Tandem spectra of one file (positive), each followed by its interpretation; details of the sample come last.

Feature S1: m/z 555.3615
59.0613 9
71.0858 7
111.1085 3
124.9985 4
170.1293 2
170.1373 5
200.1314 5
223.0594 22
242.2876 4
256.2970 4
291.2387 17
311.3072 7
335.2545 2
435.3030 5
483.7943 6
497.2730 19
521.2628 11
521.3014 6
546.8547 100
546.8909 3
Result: Low-mass fragments fit 71.0858 C5H11+, 59.0613 C2H7N2+. Eluted at 194 s.

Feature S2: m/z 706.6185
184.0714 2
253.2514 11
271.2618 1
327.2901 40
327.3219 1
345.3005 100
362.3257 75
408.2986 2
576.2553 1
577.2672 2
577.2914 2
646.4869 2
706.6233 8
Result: Tentatively the lipid MG 17:0 (C20H40O4, [2M+NH4]+). Another ion of the same compound would help confirm this. Eluted at 195 s.
Annotated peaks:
- 253.2514 C17H33O+
- 327.2901 C20H39O3+
- 345.3005 C20H41O4+
- 362.3257 C20H44NO4+
- 706.6233 precursor

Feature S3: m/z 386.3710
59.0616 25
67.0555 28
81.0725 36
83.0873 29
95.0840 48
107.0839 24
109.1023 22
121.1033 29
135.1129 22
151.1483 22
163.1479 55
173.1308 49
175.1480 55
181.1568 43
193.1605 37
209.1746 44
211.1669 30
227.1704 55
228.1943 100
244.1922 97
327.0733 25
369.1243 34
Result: Low-mass fragments fit 163.1479 C12H19+, 151.1483 C11H19+. Eluted at 196 s.

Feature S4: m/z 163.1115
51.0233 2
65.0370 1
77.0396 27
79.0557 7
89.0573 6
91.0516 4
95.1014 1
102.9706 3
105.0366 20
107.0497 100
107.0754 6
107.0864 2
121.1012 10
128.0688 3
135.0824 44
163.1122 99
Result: Best ion formula, uncertain: C11H15O+. A better scan would help confirm this. Eluted at 198 s.
Annotated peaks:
- 107.0497 C7H7O+ loss of C4H8
- 121.1012 C9H13+ loss of C2H2O
- 163.1122 precursor

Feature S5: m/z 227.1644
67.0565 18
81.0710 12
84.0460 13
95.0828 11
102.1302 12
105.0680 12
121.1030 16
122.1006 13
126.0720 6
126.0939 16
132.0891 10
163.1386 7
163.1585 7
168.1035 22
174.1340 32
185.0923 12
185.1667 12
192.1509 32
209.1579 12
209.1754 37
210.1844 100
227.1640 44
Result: Best ion formula, uncertain: C13H23O3+. This spectrum alone may not be enough to confirm it. Eluted at 198 s.

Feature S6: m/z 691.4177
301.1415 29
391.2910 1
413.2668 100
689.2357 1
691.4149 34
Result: Best ion formula, uncertain: C40H60NaO8+. Eluted at 205 s.

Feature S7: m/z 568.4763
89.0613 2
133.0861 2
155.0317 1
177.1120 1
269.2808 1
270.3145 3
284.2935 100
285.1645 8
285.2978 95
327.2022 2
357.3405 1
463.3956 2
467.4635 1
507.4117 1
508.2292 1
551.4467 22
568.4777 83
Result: Best ion formula, uncertain: C30H66NO8+. A better scan would help confirm this. Eluted at 207 s.

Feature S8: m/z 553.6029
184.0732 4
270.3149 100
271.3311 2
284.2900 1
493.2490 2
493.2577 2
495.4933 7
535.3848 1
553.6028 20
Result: Tentative formulas, best first: C36H77N2O+ (score 0.17, explains 48%). Eluted at 209 s.

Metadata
Species: Mus musculus
Study design: Male C57BL6 mice were fed control or high-fat diet, some given streptozotocin, and some switched back from high-fat to control chow (diet reversal). Plasma, sciatic nerve and dorsal root ganglia were collected at 16 or 24 weeks of age to study effects on neuropathy by lipidomics.
Run details: material: dorsal root ganglia; time: 24 weeks of age; strain: C57BL/6; treatment: high-fat diet
Dataset: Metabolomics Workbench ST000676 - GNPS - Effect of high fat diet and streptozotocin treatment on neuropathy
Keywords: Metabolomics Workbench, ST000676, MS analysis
